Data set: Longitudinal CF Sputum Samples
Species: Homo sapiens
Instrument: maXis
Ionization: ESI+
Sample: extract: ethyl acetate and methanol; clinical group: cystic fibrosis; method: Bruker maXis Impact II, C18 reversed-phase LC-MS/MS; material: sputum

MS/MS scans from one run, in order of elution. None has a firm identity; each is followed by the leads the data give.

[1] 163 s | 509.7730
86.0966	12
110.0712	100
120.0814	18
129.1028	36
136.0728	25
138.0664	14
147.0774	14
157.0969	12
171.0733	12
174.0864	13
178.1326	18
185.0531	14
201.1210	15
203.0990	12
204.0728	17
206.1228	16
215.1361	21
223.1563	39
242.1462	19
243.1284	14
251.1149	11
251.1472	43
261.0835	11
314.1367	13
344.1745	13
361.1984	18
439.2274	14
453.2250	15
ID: Small ions: 174.0864 C6H12N3O3+, 157.0969 C7H13N2O2+, 110.0712 C5H8N3+, 86.0966 C5H12N+.

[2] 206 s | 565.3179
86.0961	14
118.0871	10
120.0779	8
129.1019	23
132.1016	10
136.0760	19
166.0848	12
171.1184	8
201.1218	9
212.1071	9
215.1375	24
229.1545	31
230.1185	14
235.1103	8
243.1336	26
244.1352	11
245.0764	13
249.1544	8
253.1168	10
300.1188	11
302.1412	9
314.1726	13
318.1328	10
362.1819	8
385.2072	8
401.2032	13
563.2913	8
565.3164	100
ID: Small ions: 136.0760 C8H10NO+, 132.1016 C6H14NO2+, 129.1019 C6H13N2O+, 86.0961 C5H12N+.

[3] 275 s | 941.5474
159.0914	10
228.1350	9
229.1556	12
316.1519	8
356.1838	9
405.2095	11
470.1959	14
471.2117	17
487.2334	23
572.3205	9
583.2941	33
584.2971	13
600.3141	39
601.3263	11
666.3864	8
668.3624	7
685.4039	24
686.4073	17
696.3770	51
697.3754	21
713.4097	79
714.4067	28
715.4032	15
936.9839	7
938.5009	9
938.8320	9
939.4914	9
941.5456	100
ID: Small ions: 159.0914 C10H11N2+.

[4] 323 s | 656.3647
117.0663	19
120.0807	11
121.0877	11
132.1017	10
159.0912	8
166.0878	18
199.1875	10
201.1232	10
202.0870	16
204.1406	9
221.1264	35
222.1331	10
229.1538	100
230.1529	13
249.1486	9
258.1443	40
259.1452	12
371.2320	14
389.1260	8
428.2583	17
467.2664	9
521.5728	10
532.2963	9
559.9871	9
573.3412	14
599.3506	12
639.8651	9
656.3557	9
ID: Small ions: 159.0912 C10H11N2+, 132.1017 C6H14NO2+, 120.0807 C8H10N+.

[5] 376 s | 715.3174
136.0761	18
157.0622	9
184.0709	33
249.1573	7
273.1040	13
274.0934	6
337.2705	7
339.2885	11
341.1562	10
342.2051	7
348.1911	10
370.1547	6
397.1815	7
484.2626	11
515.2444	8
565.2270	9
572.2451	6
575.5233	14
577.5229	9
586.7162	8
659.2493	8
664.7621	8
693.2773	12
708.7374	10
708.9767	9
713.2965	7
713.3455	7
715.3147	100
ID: Small ions: 136.0761 C8H10NO+.

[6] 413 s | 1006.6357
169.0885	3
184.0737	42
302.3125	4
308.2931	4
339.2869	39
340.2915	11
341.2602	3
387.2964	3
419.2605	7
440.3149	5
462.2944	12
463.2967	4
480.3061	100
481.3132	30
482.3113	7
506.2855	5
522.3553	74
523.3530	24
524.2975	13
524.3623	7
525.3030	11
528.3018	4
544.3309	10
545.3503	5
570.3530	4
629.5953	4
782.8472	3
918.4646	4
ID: Tentative composition C55H93NO13P+.

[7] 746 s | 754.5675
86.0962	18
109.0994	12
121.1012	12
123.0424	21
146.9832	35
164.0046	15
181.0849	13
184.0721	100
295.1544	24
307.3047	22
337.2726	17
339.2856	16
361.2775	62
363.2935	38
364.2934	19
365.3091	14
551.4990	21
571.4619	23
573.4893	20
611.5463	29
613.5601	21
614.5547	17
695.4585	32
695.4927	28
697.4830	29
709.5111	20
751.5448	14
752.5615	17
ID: Losses from the precursor: C2H7N to 709.5111, C3H9N to 695.4927. Small ions: 121.1012 C9H13+, 86.0962 C5H12N+.

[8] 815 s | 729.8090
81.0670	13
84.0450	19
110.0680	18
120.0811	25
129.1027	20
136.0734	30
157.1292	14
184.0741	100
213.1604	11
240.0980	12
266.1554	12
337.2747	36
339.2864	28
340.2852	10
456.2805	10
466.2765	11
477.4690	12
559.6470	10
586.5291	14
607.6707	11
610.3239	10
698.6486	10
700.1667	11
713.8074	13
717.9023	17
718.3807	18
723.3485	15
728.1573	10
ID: Small ions: 129.1027 C6H13N2O+, 120.0811 C8H10N+.
